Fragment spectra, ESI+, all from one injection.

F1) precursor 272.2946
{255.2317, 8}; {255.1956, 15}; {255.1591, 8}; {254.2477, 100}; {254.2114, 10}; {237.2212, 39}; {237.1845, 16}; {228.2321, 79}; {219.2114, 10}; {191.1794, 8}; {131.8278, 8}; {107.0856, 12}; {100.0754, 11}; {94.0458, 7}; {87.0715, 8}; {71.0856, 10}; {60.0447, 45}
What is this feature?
Tentative composition C17H38NO+. A better scan would help confirm this. tR 4.0 min.

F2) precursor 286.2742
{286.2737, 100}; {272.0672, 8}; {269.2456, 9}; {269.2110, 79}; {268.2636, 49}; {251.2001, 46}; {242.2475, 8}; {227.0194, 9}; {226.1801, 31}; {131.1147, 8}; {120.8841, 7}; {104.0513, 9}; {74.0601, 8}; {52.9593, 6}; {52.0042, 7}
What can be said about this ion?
The ion is C17H36NO2+. A better scan would help confirm this. tR 4.0 min.

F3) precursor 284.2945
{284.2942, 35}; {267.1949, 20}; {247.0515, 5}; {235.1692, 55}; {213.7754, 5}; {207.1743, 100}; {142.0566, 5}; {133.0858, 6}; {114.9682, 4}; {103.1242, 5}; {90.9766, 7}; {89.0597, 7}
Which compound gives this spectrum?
The ion is C18H38NO+. A better scan would help confirm this. tR 4.0 min.

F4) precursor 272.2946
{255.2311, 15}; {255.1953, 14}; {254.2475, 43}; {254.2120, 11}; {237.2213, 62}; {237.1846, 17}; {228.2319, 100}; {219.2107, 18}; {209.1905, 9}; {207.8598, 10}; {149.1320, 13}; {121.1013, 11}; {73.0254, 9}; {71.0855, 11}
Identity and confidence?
Tentative composition C17H38NO+. A better scan would help confirm this. tR 4.0 min.

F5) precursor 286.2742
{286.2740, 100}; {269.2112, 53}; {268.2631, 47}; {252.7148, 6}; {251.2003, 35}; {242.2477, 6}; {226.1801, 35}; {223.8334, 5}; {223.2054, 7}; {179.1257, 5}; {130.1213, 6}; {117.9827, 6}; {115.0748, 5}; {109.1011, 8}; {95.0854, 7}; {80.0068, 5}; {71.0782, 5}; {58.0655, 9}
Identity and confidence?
The ion is C17H36NO2+. tR 4.0 min.

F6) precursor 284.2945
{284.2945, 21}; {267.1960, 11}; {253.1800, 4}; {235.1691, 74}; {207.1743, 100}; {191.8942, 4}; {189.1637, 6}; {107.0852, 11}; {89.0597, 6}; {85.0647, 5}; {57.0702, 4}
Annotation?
The ion is C18H38NO+. A better scan would help confirm this. Much of the strong signal is not assigned to this ion. tR 4.0 min.

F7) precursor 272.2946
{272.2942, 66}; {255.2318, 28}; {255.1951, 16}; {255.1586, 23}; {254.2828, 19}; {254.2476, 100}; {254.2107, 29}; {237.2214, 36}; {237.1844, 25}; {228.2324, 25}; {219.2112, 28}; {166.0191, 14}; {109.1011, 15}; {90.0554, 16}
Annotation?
Tentative composition C17H38NO+. A better scan would help confirm this. tR 4.0 min.

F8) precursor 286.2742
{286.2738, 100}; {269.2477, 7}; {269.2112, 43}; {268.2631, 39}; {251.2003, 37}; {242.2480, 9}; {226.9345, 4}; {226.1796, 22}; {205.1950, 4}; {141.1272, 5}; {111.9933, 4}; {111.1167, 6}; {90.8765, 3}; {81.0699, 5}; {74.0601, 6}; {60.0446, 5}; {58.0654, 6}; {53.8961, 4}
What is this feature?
The ion is C17H36NO2+. tR 4.0 min.

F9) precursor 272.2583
{272.2581, 100} "C16H34NO2+ (precursor)"; {262.8023, 6}; {255.2318, 10} "C16H31O2+ (NH3 lost)"; {255.1590, 7}; {254.2473, 28} "C16H32NO+ (H2O lost)"; {237.2202, 13} "C16H29O+ (H2O + NH3 lost)"; {237.1846, 9}; {232.7853, 6}; {228.2321, 9} "C14H30NO+ (C2H4O lost)"; {219.2111, 11} "C16H27+ (2 H2O + NH3 lost)"; {207.1269, 6}; {191.0301, 5}; {190.8552, 6}; {143.1067, 6} "C8H15O2+"; {55.0545, 5} "C4H7+"
What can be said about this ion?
C16H34NO2+; most likely C16H33NO2 as [M+H]+. No structure assigned. (p = 0.71). tR 4.0 min.
Chance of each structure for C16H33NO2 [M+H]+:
3-dehydrohexadecasphinganine, CCCCCCCCCCCCCC(=O)C(N)CO, p=5%
none of these, p=95%

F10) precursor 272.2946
{272.2952, 75} "C17H38NO+ (precursor)"; {255.2315, 32}; {254.2843, 100} "C17H36N+ (H2O lost)"; {254.2475, 13}; {242.2478, 9} "C15H32NO+ (C2H6 lost)"; {237.2206, 13}; {237.1852, 9}; {219.2107, 12}; {109.1012, 6} "C8H13+"; {97.1011, 8} "C7H13+"; {90.0548, 7}
What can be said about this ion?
C17H38NO+; most likely C17H37NO as [M+H]+. No structure assigned. (p = 0.83). tR 4.1 min.
Chance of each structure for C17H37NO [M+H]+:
1-desoxymethylsphinganine (m17:0), CCCCCCCCCCCCCCCC(O)CN, p=49%
none of these, p=51%

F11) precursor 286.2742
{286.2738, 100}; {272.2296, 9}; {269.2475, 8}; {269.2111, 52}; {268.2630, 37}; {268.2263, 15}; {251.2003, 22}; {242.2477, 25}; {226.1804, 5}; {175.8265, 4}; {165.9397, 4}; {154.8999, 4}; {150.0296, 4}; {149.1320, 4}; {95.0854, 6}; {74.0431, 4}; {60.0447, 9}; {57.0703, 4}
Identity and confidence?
The ion is C17H36NO2+. tR 4.1 min.

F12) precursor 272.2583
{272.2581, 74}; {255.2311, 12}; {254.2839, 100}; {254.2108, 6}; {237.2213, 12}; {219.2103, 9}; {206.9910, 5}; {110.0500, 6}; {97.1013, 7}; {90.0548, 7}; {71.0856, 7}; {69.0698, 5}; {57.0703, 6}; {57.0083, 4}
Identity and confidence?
The ion is C16H34NO2+. tR 4.1 min.

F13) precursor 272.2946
{272.2950, 91} "C17H38NO+ (precursor)"; {255.2316, 10}; {254.2840, 100} "C17H36N+ (H2O lost)"; {254.2104, 3}; {237.2210, 9}; {219.2104, 3}; {97.1013, 5} "C7H13+"; {83.0854, 5} "C6H11+"; {69.0700, 3}
Best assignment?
Tentatively the lipid SPB 17:0;O (C17H37NO, [M+H]+). (p = 0.77). tR 4.1 min.

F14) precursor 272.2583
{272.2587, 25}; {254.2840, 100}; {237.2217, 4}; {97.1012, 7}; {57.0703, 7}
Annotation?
The ion is C16H34NO2+. tR 4.1 min.

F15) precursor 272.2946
{272.2948, 77} "C17H38NO+ (precursor)"; {255.2320, 4}; {254.2841, 100} "C17H36N+ (H2O lost)"; {237.2216, 4}; {97.1012, 5} "C7H13+"; {85.1012, 3}; {83.0855, 5} "C6H11+"; {71.0856, 4}; {69.0700, 4} "C5H9+"; {57.0703, 4} "C4H9+"
Which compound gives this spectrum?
Tentatively the lipid SPB 17:0;O (C17H37NO, [M+H]+). (p = 0.79). tR 4.1 min.

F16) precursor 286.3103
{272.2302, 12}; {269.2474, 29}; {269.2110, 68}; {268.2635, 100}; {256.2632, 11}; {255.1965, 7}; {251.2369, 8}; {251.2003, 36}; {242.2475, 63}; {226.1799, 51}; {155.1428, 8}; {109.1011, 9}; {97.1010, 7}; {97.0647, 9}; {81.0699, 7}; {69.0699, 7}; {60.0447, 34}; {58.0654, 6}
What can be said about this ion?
Tentative composition C18H40NO+. tR 4.1 min.

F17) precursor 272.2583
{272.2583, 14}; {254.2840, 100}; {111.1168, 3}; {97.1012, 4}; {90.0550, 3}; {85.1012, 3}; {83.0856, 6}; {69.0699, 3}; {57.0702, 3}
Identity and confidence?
The ion is C16H34NO2+. Much of the strong signal is not assigned to this ion. tR 4.1 min.

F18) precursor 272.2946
{272.2948, 87} "C17H38NO+ (precursor)"; {254.2841, 100} "C17H36N+ (H2O lost)"; {111.1168, 4}; {97.1011, 6} "C7H13+"; {83.0855, 4}; {69.0700, 4}
Best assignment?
Tentatively the lipid SPB 17:0;O (C17H37NO, [M+H]+). (p = 0.79). tR 4.1 min.

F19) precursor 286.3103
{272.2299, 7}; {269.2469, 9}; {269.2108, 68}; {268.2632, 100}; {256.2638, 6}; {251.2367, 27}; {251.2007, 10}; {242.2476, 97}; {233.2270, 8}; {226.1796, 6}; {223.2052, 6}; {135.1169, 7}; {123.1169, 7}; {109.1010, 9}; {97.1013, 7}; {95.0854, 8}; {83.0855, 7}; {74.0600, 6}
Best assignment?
Tentative composition C18H40NO+. tR 4.1 min.

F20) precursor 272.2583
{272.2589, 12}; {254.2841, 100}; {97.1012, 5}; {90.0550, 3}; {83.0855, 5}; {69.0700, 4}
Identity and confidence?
The ion is C16H34NO2+. Much of the strong signal is not assigned to this ion. tR 4.1 min.

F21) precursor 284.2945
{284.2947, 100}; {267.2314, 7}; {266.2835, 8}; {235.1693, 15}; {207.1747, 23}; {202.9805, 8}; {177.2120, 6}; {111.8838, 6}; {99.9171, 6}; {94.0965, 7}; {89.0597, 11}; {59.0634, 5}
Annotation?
Tentative composition C18H38NO+. tR 4.2 min.

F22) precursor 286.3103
{272.2296, 10}; {269.2471, 20}; {269.2107, 22}; {268.2635, 54}; {256.2634, 11} "C16H34NO+ (C2H6 lost)"; {251.2366, 10}; {251.2002, 12}; {242.2475, 100} "C15H32NO+ (C3H8 lost)"; {233.2263, 5}; {123.1166, 4} "C9H15+"; {121.1012, 5}; {109.1012, 10} "C8H13+"; {95.0854, 5} "C7H11+"; {74.0601, 5} "C3H8NO+"; {60.0447, 4}; {58.0654, 4} "C3H8N+"
Identity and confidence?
Tentative composition C18H40NO+. (p = 0.64). tR 4.2 min.

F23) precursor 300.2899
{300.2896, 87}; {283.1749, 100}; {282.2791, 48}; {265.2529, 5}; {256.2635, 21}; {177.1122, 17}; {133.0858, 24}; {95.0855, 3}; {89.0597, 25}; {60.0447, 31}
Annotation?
The ion is C18H38NO2+. tR 4.2 min.

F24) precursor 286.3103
{272.2295, 52}; {269.2475, 56}; {269.2106, 37}; {268.2632, 90}; {256.2635, 62} "C16H34NO+ (C2H6 lost)"; {251.2006, 10}; {242.2476, 100} "C15H32NO+ (C3H8 lost)"; {233.2260, 13}; {137.1325, 14} "C10H17+"; {123.1168, 25} "C9H15+"; {111.1168, 26} "C8H15+"; {109.1010, 16} "C8H13+"; {97.1012, 16} "C7H13+"; {86.0601, 13}; {81.0698, 13} "C6H9+"; {69.0700, 16} "C5H9+"; {60.0447, 11} "C2H6NO+"; {58.0654, 10} "C3H8N+"
Annotation?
Tentative composition C18H40NO+. (p = 0.64). tR 4.2 min.

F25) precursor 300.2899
{300.2895, 100} "C18H38NO2+ (precursor)"; {283.1749, 60}; {282.2790, 53} "C18H36NO+ (H2O lost)"; {265.2523, 7} "C18H33O+ (H2O + NH3 lost)"; {256.2633, 25} "C16H34NO+ (C2H4O lost)"; {195.1232, 2}; {177.1122, 9}; {133.0859, 14}; {95.0854, 4} "C7H11+"; {89.0597, 16}; {83.0854, 2}; {74.0600, 2}; {60.0447, 31} "C2H6NO+"
Identity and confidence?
The ion is C18H38NO2+. (p = 0.98). tR 4.2 min.

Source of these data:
Organism listed for the study: Bacteroidetes
Mass spectrometer: Q Exactive
Preparation in this study: Q Exactive LC-MS/MS of sphingolipid standards and a Bacteroides extract at stepped collision energies of 10 to 50.
Genotype: wild type
Method: MS/MS collision energy 10
Data set: Analysis of sphingolipids produced by commensal Bacteroides
MassIVE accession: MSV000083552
